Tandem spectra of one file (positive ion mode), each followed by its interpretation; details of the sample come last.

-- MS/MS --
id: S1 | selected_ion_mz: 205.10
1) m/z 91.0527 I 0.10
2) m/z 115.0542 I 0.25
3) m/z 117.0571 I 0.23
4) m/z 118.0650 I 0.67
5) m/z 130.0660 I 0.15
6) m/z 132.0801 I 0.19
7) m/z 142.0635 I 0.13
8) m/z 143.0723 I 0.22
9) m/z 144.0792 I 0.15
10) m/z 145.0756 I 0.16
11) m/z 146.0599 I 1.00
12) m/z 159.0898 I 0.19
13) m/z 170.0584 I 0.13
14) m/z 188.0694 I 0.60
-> Low-mass fragments fit 115.0542 C9H7+. No confident formula. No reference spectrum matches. Retention time: 248 s.

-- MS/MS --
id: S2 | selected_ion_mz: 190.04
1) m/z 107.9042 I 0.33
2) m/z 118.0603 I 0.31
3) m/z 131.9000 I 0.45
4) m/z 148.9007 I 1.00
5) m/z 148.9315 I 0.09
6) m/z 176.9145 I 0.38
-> Reads as inorganic or metal-containing ion. (p = 0.80). Retention time: 249 s.

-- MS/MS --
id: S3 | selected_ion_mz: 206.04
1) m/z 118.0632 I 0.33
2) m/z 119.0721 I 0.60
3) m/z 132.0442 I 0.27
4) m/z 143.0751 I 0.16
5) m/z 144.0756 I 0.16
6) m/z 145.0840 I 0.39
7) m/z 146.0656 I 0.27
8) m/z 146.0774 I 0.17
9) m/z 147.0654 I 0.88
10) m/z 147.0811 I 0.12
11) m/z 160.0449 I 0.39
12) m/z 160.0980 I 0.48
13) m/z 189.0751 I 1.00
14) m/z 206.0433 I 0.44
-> Reads as siloxane background ion. This scan alone may not settle the call. (p = 0.93). Retention time: 247 s.

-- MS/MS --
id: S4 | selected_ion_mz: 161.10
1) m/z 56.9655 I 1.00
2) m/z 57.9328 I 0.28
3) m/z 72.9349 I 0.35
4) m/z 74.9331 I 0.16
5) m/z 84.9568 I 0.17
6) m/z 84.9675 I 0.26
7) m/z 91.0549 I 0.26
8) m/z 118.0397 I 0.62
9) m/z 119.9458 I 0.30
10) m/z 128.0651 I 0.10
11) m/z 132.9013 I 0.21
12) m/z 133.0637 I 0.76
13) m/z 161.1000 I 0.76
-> Reads as inorganic or metal-containing ion. This scan alone may not settle the call. (p = 0.78). Retention time: 250 s.

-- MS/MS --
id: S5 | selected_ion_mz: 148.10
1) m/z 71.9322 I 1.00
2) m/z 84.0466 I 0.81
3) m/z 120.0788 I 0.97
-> Reads as inorganic or metal-containing ion. This scan alone may not settle the call. (p = 0.78). Retention time: 247 s.

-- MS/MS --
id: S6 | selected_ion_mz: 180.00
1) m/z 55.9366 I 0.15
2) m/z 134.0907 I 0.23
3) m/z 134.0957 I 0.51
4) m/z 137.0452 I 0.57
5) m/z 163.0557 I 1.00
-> Reads as inorganic or metal-containing ion. This scan alone may not settle the call. (p = 0.78). Retention time: 248 s.

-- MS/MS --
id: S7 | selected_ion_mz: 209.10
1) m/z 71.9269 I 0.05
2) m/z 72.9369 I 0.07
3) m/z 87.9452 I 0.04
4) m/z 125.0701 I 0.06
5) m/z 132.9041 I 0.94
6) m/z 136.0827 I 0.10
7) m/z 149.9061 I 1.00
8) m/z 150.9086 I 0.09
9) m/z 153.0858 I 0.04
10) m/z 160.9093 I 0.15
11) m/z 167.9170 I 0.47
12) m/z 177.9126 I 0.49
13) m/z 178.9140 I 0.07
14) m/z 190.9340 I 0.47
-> Reads as inorganic or metal-containing ion. (p = 0.80). Retention time: 248 s.

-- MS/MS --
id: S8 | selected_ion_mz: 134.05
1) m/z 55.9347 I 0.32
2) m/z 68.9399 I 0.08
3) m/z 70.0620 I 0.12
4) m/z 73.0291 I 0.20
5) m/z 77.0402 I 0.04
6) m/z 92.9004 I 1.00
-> Reads as inorganic or metal-containing ion. This scan alone may not settle the call. (p = 0.78). Retention time: 249 s.

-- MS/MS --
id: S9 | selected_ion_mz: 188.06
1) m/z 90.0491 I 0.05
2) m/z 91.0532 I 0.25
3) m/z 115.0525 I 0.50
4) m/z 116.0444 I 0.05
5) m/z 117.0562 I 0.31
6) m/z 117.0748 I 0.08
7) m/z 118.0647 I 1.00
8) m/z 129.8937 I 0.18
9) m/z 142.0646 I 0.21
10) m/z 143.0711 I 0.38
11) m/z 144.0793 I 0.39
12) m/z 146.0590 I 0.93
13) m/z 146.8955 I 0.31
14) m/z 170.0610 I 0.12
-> Reads as inorganic or metal-containing ion. This scan alone may not settle the call. (p = 0.78). Retention time: 249 s.

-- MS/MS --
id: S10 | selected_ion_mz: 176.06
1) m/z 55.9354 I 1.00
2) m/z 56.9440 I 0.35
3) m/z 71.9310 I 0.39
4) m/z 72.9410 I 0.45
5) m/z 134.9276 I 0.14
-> Reads as inorganic or metal-containing ion. This scan alone may not settle the call. (p = 0.78). Retention time: 249 s.

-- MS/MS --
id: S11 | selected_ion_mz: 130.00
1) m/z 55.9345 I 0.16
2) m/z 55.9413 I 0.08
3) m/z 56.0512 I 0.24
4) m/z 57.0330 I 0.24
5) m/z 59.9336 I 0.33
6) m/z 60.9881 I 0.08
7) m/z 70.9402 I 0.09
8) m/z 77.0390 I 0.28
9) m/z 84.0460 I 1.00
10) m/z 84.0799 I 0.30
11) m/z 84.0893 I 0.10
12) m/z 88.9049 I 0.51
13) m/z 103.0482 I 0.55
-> Reads as inorganic or metal-containing ion. This scan alone may not settle the call. (p = 0.78). Retention time: 248 s.

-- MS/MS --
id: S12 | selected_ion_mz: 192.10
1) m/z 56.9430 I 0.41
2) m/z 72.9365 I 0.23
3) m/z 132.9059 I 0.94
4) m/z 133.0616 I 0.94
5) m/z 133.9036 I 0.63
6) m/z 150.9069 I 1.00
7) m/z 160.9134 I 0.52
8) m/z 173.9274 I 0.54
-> Reads as inorganic or metal-containing ion. This scan alone may not settle the call. (p = 0.78). Retention time: 250 s.

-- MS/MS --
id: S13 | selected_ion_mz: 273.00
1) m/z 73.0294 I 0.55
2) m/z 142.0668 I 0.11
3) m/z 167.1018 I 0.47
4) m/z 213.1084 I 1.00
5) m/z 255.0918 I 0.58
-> Reads as inorganic or metal-containing ion. This scan alone may not settle the call. (p = 0.78). Retention time: 249 s.

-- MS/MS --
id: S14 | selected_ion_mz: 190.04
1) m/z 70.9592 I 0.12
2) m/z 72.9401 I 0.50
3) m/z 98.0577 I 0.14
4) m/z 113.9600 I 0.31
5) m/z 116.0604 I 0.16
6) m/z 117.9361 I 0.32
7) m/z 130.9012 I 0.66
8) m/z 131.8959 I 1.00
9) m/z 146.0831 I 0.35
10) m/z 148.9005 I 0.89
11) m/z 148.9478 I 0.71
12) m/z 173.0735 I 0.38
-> Reads as inorganic or metal-containing ion. This scan alone may not settle the call. (p = 0.78). Retention time: 247 s.

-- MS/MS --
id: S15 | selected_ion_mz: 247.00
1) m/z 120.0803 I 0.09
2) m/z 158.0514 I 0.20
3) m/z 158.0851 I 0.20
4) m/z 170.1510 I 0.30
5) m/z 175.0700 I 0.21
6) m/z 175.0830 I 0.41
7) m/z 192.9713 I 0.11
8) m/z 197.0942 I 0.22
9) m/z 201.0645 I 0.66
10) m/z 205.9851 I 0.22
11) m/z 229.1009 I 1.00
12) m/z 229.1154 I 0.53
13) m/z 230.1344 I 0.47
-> No confident formula. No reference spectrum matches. Retention time: 248 s.

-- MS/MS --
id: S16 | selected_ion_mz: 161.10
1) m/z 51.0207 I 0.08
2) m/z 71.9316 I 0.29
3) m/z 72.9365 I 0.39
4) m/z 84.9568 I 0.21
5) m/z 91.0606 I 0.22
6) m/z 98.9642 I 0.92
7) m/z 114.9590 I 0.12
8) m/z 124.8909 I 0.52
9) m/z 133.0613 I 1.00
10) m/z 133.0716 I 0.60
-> Reads as inorganic or metal-containing ion. This scan alone may not settle the call. (p = 0.78). Retention time: 247 s.

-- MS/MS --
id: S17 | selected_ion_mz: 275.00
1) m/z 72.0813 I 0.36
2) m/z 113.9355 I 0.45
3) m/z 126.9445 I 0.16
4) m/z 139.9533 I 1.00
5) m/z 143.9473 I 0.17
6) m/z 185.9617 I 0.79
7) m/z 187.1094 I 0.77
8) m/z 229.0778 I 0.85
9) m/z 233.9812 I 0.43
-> Reads as inorganic or metal-containing ion. This scan alone may not settle the call. (p = 0.78). Retention time: 249 s.

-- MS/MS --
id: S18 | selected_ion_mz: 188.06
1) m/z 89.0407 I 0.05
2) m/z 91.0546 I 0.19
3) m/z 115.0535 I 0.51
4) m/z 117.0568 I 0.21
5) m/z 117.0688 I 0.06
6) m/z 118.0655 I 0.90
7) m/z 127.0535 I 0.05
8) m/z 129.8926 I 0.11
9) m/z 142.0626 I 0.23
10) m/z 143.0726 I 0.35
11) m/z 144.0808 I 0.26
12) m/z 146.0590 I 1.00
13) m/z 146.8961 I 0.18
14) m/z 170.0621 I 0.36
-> Reads as inorganic or metal-containing ion. This scan alone may not settle the call. (p = 0.78). Retention time: 246 s.

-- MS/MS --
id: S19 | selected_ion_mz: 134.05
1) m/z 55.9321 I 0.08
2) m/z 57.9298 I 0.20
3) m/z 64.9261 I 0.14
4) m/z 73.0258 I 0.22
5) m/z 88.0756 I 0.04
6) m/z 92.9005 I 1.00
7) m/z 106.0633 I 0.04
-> Reads as inorganic or metal-containing ion. This scan alone may not settle the call. (p = 0.78). Retention time: 247 s.

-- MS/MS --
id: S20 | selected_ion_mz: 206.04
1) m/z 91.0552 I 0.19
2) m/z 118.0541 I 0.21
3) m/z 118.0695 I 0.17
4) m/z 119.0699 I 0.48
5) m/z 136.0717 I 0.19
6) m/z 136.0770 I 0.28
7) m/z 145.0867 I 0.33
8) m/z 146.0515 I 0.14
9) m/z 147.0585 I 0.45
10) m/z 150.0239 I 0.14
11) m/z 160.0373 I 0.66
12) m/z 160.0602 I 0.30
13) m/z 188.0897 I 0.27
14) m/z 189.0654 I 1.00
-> Reads as siloxane background ion. This scan alone may not settle the call. (p = 0.93). Retention time: 249 s.

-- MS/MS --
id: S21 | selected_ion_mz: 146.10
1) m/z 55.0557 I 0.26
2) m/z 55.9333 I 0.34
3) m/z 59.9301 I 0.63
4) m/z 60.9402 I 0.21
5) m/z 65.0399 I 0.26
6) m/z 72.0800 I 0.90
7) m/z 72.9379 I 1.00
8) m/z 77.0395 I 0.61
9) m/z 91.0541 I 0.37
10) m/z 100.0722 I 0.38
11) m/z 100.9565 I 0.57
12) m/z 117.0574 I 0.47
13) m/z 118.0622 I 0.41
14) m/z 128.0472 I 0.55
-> Reads as inorganic or metal-containing ion. This scan alone may not settle the call. (p = 0.78). Retention time: 247 s.

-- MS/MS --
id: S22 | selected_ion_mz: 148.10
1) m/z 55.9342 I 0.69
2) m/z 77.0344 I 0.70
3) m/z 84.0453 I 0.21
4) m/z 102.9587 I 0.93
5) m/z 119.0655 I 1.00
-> Reads as inorganic or metal-containing ion. This scan alone may not settle the call. (p = 0.78). Retention time: 249 s.

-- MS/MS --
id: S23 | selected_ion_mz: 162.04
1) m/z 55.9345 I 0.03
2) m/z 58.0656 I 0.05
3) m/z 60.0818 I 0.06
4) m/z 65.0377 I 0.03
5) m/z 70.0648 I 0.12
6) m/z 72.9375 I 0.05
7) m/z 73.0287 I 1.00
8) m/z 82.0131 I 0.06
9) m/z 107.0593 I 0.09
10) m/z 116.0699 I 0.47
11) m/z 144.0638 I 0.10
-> Low-mass fragments fit 73.0287 C3H5O2+. No confident formula. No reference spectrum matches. Retention time: 249 s.

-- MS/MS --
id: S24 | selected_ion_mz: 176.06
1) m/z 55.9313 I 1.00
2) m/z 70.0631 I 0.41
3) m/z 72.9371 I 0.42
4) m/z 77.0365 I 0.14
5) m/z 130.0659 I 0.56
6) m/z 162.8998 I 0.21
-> Reads as inorganic or metal-containing ion. This scan alone may not settle the call. (p = 0.78). Retention time: 246 s.

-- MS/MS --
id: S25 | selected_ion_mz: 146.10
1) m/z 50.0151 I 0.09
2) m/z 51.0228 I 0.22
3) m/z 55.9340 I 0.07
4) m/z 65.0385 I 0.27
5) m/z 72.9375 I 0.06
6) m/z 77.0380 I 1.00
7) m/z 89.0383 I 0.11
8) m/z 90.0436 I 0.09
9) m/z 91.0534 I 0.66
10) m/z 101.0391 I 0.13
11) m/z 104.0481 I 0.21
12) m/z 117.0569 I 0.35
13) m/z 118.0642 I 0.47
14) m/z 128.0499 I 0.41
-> Reads as inorganic or metal-containing ion. This scan alone may not settle the call. (p = 0.78). Retention time: 250 s.

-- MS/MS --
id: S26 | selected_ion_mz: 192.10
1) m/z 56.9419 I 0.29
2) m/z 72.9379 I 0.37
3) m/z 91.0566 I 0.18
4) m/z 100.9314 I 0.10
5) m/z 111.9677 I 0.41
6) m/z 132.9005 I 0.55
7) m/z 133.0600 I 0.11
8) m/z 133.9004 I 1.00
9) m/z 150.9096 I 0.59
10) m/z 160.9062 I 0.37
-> Reads as inorganic or metal-containing ion. (p = 0.80). Retention time: 247 s.

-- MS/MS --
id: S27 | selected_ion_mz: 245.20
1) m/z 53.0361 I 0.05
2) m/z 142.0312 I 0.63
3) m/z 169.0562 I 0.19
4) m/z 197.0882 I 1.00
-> Reads as inorganic or metal-containing ion. This scan alone may not settle the call. (p = 0.78). Retention time: 248 s.

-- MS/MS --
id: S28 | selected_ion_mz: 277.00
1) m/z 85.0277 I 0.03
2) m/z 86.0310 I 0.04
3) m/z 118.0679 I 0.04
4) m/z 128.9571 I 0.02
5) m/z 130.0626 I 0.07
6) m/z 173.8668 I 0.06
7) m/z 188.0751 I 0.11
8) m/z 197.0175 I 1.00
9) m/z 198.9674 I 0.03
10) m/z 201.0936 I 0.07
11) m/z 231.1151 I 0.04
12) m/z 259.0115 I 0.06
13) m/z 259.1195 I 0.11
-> Reads as inorganic or metal-containing ion. This scan alone may not settle the call. (p = 0.78). Retention time: 248 s.

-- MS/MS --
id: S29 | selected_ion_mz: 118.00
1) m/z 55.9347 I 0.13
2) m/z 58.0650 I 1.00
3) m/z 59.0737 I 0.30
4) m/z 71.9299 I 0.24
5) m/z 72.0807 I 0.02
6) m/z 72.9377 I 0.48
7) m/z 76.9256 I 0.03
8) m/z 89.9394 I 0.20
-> Reads as inorganic or metal-containing ion. (p = 0.80). Retention time: 248 s.

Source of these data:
Sample origin: Mus musculus
Mass spectrometer: ABI Sciex 5600 TripleTOF
Treatment: none (chow diet)
Genotype: Ahr heterozygous (Ahr+/-)
Material: serum
Run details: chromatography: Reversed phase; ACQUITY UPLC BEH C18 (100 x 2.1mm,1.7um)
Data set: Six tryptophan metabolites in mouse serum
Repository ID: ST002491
